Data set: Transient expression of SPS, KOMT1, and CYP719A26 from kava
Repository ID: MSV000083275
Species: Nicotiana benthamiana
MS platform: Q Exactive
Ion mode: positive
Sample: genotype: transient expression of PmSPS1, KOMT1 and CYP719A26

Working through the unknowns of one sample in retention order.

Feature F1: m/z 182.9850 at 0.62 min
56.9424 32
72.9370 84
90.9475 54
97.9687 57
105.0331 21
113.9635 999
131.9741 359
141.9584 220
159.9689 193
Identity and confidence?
Reads as inorganic or metal-containing ion.

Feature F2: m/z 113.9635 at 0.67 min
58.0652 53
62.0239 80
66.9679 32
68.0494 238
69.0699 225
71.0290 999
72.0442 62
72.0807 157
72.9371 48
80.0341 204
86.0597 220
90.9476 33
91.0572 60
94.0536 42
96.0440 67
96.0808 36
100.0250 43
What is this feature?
No annotation.

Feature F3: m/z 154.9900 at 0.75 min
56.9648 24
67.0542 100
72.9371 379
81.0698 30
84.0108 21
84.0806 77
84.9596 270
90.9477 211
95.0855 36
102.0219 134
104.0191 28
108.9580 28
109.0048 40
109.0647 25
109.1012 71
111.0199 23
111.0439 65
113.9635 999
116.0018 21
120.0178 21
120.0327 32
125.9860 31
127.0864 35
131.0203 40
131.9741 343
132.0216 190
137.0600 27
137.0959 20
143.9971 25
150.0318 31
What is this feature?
Probably not a sample metabolite as such: iron adduct ion, FeC4H7N2O+. A better scan would help confirm this.

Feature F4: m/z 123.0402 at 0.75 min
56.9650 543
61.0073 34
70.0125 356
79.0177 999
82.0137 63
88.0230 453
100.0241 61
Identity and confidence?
Probably not a sample metabolite as such: magnesium adduct ion, MgC4H7N2O+.

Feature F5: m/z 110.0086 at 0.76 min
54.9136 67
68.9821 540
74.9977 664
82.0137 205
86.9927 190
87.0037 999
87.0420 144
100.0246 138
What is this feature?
Probably not a sample metabolite as such: magnesium adduct ion, MgC3H4NO2+. A better scan would help confirm this.

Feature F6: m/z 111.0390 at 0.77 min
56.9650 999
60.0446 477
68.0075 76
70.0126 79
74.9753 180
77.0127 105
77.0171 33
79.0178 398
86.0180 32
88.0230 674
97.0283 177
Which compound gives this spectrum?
By mass alone: 60.0446 C2H6NO+.

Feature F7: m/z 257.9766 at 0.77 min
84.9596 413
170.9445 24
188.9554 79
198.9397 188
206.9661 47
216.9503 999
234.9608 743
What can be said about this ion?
Reads as inorganic or metal-containing ion.

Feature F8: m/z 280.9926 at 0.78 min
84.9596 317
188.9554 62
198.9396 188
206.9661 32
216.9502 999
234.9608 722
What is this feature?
Reads as inorganic or metal-containing ion.

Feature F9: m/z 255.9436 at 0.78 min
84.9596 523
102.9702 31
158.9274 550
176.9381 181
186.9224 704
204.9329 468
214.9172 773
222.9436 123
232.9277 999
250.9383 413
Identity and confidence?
Reads as inorganic or metal-containing ion.

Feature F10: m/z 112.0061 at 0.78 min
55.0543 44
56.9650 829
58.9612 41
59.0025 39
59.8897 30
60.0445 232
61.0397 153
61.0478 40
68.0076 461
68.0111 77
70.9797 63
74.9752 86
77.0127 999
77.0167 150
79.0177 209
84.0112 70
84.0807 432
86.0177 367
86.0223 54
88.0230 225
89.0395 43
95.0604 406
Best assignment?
Unassigned.

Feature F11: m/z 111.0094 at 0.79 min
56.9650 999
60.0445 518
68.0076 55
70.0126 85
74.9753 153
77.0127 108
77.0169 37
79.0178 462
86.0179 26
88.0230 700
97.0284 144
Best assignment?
By mass alone: 79.0178 C5H3O+, 60.0445 C2H6NO+.

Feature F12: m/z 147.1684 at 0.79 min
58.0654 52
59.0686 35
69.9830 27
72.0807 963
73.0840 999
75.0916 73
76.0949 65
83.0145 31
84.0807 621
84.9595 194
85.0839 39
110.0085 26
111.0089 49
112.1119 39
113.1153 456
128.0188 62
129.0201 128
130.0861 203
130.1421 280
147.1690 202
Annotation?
Ion formula C7H20N3+; adduct and structure open. The selected precursor is its M+1 isotope peak.

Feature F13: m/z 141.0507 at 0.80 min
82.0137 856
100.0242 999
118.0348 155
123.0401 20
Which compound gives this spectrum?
Probably not a sample metabolite as such: magnesium adduct ion, MgC4H9N2O2+.

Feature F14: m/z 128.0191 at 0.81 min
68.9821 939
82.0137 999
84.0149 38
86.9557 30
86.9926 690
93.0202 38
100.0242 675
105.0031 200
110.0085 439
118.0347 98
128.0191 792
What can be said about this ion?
Probably not a sample metabolite as such: magnesium adduct ion, MgC3H6NO3+.

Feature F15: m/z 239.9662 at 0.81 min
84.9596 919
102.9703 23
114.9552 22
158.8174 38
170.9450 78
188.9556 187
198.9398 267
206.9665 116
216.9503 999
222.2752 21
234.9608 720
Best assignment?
Reads as inorganic or metal-containing ion.

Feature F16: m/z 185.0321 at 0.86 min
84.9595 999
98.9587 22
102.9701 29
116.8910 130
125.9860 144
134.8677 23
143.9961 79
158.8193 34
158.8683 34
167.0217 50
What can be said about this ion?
Reads as inorganic or metal-containing ion.
